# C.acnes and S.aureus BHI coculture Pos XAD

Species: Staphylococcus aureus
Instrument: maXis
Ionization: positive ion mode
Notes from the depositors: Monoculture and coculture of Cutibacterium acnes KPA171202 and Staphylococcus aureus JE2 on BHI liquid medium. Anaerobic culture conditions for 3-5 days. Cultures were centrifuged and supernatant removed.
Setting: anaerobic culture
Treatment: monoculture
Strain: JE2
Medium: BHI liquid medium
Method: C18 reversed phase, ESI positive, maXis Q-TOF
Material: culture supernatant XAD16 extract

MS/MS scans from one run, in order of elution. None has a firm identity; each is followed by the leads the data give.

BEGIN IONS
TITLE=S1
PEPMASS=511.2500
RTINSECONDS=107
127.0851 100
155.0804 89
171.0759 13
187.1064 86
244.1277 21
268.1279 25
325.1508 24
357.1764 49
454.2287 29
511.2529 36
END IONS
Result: [M+H]+ of C22H34N6O8; a weak lead is CC(NC(=O)C1CCCN1C(=O)CNC(=O)C1CC(O)CN1C(=O)C1CCCN1C(=O)CN)C(=O)O or something close to it. Likely class: Polypeptides. Confidence 0.57.
Peaks:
- m/z 155.0804 C7H11N2O2+
- m/z 171.0759 C7H11N2O3+
- m/z 187.1064 C8H15N2O3+
- m/z 244.1277 C10H18N3O4+
- m/z 268.1279 C12H18N3O4+
- m/z 357.1764 C15H25N4O6+
- m/z 454.2287 C20H32N5O7+ (C2H3NO lost)
- m/z 511.2529 precursor
Candidates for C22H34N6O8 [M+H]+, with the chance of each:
- CC(NC(=O)C1CCCN1C(=O)CNC(=O)C1CC(O)CN1C(=O)C1CCCN1C(=O)CN)C(=O)O 0.57
- not listed 0.43

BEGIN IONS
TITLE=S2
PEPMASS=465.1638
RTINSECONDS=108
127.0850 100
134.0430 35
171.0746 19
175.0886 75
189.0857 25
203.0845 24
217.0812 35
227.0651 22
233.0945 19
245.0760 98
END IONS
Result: Likely formula C17H28N4O9S ([M+H]+, ion C17H29N4O9S+). Likely class: Polypeptides. Confidence 0.99.
Peaks:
- m/z 175.0886 C7H15N2OS+
- m/z 189.0857 C7H13N2O4+
- m/z 217.0812 C8H13N2O5+
- m/z 227.0651 C9H11N2O5+
- m/z 245.0760 C9H13N2O6+
Candidates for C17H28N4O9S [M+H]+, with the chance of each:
- CSCCC(NC(=O)C(C)N)C(=O)NC(CCC(=O)O)C(=O)NC(CC(=O)O)C(=O)O (in silico) 0.22
- not listed 0.78

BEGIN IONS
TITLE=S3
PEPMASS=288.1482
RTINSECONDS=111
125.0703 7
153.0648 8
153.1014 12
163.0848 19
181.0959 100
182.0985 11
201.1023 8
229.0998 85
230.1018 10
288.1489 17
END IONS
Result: Likely formula C11H21N5O2S ([M+H]+, ion C11H22N5O2S+). Confidence 0.90.
Peaks:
- m/z 125.0703 C6H9N2O+
- m/z 153.0648 C7H9N2O2+
- m/z 153.1014 C8H13N2O+
- m/z 181.0959 C9H13N2O2+
- m/z 229.0998 C10H17N2O2S+ (CH5N3 lost)
- m/z 288.1489 precursor
Candidates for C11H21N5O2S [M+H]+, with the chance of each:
- CSCCC1NC(=O)C(CCCNC(=N)N)NC1=O (in silico) 0.20
- not listed 0.80

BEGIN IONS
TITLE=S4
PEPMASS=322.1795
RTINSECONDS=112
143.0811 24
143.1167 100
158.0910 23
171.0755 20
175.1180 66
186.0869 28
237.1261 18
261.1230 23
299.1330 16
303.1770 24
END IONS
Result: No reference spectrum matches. Formula: undetermined.

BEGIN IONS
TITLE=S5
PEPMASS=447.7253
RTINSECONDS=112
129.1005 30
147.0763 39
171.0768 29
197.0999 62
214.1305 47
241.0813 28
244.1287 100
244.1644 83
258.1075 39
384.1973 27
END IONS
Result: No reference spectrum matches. Formula: undetermined.

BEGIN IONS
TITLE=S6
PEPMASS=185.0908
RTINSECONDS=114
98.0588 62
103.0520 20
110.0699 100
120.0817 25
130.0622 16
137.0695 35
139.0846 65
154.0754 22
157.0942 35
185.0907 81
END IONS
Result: Composition C8H13N2O3+; not identified further. A better scan would help confirm this.

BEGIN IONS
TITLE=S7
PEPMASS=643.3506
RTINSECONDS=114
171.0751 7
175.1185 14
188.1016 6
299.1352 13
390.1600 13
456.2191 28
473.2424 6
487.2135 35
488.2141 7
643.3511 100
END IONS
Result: Tentative composition C26H47N10O9+. Confidence 0.77.
Peaks:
- m/z 171.0751 C7H11N2O3+
- m/z 175.1185 C6H15N4O2+
- m/z 188.1016 C7H14N3O3+
- m/z 390.1600 C14H24N5O8+
- m/z 487.2135 C19H31N6O9+
- m/z 643.3511 precursor

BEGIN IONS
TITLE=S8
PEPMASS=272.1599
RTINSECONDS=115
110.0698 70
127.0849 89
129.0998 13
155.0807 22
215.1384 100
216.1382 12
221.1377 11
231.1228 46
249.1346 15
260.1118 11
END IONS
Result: Composition C12H22N3O4+; not identified further. A better scan would help confirm this.

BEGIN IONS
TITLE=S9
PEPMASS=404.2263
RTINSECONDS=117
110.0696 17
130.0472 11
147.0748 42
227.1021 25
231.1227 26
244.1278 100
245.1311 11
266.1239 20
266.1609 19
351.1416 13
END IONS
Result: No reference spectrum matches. Formula: undetermined.

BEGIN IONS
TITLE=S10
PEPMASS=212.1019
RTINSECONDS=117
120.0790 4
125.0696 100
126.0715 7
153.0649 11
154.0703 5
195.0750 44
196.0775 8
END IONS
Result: Tentative composition C9H14N3O3+. This ion alone may not settle the call. Confidence 0.76.
Peaks:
- m/z 125.0696 C6H9N2O+ (C3H5NO2 lost)
- m/z 153.0649 C7H9N2O2+ (C2H5NO lost)
- m/z 195.0750 C9H11N2O3+ (NH3 lost)

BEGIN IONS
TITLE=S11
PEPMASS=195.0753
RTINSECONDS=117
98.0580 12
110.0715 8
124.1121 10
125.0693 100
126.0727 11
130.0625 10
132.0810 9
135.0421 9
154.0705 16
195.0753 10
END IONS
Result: Tentative composition C9H11N2O3+. A better scan would help confirm this. Much of the strong signal is not assigned to this ion.

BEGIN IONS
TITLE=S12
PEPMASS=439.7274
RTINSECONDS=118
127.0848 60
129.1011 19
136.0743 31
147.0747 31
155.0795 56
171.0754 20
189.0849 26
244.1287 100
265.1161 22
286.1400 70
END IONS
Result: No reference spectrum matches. Formula: undetermined. Small ions: 171.0754 C7H11N2O3+.

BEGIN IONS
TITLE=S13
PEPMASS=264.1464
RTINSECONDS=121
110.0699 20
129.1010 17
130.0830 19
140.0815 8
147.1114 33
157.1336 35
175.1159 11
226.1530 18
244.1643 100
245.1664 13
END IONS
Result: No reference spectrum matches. Formula: undetermined. Small ions: 157.1336 C8H17N2O+, 147.1114 C6H15N2O2+.

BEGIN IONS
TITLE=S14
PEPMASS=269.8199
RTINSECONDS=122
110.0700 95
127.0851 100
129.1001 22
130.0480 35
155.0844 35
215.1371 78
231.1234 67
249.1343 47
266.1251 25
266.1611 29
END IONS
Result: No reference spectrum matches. Formula: undetermined.

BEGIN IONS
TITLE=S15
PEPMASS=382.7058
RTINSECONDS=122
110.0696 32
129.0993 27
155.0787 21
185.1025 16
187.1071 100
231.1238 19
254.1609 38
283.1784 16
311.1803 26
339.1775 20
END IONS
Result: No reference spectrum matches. Formula: undetermined.

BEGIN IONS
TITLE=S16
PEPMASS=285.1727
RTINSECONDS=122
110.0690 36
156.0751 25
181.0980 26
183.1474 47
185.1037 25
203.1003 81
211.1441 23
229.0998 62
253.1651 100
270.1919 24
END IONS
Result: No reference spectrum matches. Formula: undetermined.

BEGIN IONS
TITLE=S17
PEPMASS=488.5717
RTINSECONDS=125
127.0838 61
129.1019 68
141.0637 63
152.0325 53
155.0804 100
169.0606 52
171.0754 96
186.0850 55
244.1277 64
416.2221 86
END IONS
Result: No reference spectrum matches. Formula: undetermined. Small ions: 171.0754 C7H11N2O3+.

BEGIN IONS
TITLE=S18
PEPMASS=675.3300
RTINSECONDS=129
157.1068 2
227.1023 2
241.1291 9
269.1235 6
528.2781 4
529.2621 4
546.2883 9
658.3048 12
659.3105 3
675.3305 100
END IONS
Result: Likely formula C27H46N8O12 ([M+H]+, ion C27H47N8O12+). Likely class: Polypeptides. Confidence 0.88.
Peaks:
- m/z 241.1291 C10H17N4O3+
- m/z 658.3048 C27H44N7O12+ (NH3 lost)
- m/z 675.3305 precursor
Candidates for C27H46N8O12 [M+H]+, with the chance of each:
- CC(C)CC(NC(=O)C(CCC(=O)O)NC(=O)C(N)CCCN=C(N)N)C(=O)NC(CCC(=O)O)C(=O)NC(CCC(=O)O)C(=O)O 0.16
- CCC(C)C(NC(=O)C(CCC(=O)O)NC(=O)C(N)CCCNC(=N)N)C(=O)NC(CCC(=O)O)C(=O)NC(CCC(=O)O)C(=O)O (in silico) 0.05
- not listed 0.79

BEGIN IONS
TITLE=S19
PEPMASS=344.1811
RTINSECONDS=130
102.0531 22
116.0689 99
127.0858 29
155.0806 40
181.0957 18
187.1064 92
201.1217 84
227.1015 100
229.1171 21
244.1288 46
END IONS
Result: Tentative composition C15H26N3O6+. Confidence 0.87.
Peaks:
- m/z 127.0858 C6H11N2O+
- m/z 155.0806 C7H11N2O2+
- m/z 181.0957 C9H13N2O2+
- m/z 187.1064 C8H15N2O3+
- m/z 201.1217 C9H17N2O3+
- m/z 227.1015 C10H15N2O4+
- m/z 229.1171 C10H17N2O4+
- m/z 244.1288 C10H18N3O4+

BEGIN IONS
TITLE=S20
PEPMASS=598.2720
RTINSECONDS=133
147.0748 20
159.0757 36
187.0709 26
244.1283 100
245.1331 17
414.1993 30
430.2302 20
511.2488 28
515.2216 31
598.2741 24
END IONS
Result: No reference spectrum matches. Formula: undetermined. Small ions: 159.0757 C6H11N2O3+.

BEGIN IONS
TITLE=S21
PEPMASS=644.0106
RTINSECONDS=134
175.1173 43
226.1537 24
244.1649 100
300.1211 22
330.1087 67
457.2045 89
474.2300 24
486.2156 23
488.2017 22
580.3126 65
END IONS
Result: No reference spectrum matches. Formula: undetermined.

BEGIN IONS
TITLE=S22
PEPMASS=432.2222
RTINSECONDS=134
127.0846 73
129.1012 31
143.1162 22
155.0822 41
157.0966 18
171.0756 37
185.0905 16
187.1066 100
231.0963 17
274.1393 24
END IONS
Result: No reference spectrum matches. Formula: undetermined. Small ions: 171.0756 C7H11N2O3+.

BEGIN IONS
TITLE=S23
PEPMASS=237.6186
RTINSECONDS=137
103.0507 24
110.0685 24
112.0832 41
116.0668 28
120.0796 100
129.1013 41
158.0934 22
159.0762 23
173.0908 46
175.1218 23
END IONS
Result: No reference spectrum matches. Formula: undetermined.

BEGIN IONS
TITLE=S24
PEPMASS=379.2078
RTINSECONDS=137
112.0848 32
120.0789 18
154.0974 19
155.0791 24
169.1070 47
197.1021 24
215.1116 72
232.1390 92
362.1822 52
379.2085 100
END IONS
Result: Likely Arg-Gly-Phe, NC(N)=NCCCC(N)C(=O)NCC(=O)NC(Cc1ccccc1)C(=O)O or a close isomer (C17H26N6O4, [M+H]+). Likely class: Polypeptides. Confidence 0.71.
Peaks:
- m/z 154.0974 C7H12N3O+
- m/z 155.0791 C5H9N5O+•
- m/z 169.1070 C7H13N4O+
- m/z 197.1021 C8H13N4O2+
- m/z 232.1390 C8H18N5O3+
- m/z 362.1822 C17H24N5O4+ (NH3 lost)
- m/z 379.2085 precursor
Candidates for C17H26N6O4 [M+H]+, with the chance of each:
- Arg-Gly-Phe, NC(N)=NCCCC(N)C(=O)NCC(=O)NC(Cc1ccccc1)C(=O)O 0.71
- not listed 0.29

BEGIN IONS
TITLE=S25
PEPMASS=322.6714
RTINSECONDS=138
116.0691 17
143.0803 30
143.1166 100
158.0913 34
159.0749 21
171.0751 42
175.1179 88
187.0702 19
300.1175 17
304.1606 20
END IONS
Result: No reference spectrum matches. Formula: undetermined.

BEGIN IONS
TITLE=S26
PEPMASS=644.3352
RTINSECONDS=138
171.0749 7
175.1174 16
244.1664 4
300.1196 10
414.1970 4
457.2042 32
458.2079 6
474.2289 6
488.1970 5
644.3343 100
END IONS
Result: Likely formula C26H45N9O10 ([M+H]+, ion C26H46N9O10+). Confidence 0.81.
Peaks:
- m/z 175.1174 C6H15N4O2+
- m/z 414.1970 C17H28N5O7+
- m/z 488.1970 C19H30N5O10+
- m/z 644.3343 precursor

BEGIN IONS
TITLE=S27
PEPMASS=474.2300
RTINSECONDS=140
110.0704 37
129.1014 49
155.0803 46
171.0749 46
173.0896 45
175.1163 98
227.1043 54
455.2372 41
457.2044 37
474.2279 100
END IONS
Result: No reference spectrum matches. Formula: undetermined. Precursor loses NH3 to 457.2044. Small ions: 110.0704 C5H8N3+.

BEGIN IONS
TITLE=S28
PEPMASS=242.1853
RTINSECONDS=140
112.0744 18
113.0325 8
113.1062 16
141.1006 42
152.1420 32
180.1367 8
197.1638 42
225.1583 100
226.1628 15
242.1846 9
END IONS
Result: Likely formula C12H23N3O2 ([M+H]+, ion C12H24N3O2+). Confidence 0.85.
Peaks:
- m/z 112.0744 C6H10NO+
- m/z 113.1062 C6H13N2+
- m/z 152.1420 C10H18N+ (C2H6N2O2 lost)
- m/z 180.1367 C11H18NO+ (CH6N2O lost)
- m/z 197.1638 C11H21N2O+ (CH3NO lost)
- m/z 225.1583 C12H21N2O2+ (NH3 lost)
- m/z 242.1846 precursor
Candidates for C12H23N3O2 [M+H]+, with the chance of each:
- 3-(4-aminobutyl)-6-(2-methylpropyl)piperazine-2,5-dione, CC(C)CC1NC(=O)C(CCCCN)NC1=O 0.25
- 3-(4-aminobutyl)-6-[(2S)-butan-2-yl]piperazine-2,5-dione, CCC(C)C1NC(=O)C(CCCCN)NC1=O (in silico) 0.06
- not listed 0.69

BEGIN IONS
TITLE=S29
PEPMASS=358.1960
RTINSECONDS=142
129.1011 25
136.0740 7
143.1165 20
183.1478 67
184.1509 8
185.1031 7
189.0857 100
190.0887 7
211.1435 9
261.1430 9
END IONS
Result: [M+H]+ of C16H27N3O6; a weak lead is Pro-Ile-Glu, CCC(C)C(NC(=O)C1CCCN1)C(=O)NC(CCC(=O)O)C(=O)O or something close to it. Confidence 0.50.
Peaks:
- m/z 129.1011 C6H13N2O+
- m/z 143.1165 C7H15N2O+
- m/z 183.1478 C10H19N2O+
- m/z 189.0857 C7H13N2O4+
- m/z 211.1435 C11H19N2O2+
- m/z 261.1430 C11H21N2O5+ (C5H7NO lost)

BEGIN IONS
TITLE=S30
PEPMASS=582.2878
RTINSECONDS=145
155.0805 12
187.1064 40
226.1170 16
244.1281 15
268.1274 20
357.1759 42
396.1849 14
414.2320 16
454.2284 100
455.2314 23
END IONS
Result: Likely formula C25H39N7O9 ([M+H]+, ion C25H40N7O9+). Confidence 0.76.
Peaks:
- m/z 155.0805 C7H11N2O2+
- m/z 187.1064 C8H15N2O3+
- m/z 226.1170 C10H16N3O3+
- m/z 244.1281 C10H18N3O4+
- m/z 268.1274 C12H18N3O4+
- m/z 357.1759 C15H25N4O6+
- m/z 454.2284 C20H32N5O7+
Candidates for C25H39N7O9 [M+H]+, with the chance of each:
- CC(N)C(=O)NCC(=O)N1CCCC1C(=O)N1CC(O)CC1C(=O)NCC(=O)N1CCCC1C(=O)NC(C)C(=O)O (in silico) 0.16
- not listed 0.84

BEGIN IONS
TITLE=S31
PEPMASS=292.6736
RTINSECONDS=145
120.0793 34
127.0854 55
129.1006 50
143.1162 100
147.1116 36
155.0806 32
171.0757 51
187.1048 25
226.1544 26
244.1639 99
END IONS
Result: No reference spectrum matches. Formula: undetermined.

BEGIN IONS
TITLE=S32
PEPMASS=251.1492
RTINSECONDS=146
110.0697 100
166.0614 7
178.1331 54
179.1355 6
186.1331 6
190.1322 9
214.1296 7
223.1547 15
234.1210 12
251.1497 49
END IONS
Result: Composition C12H19N4O2+; not identified further.

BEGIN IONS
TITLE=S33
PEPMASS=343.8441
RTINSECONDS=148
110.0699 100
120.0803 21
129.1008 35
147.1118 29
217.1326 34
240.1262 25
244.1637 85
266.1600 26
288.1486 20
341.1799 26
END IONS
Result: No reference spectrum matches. Formula: undetermined. Small ions: 120.0803 C8H10N+.

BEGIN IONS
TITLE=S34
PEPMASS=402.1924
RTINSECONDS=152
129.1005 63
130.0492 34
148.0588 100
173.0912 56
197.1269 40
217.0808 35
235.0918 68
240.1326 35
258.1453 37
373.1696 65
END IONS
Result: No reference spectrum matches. Formula: undetermined. Small ions: 173.0912 C7H13N2O3+, 130.0492 C5H8NO3+.
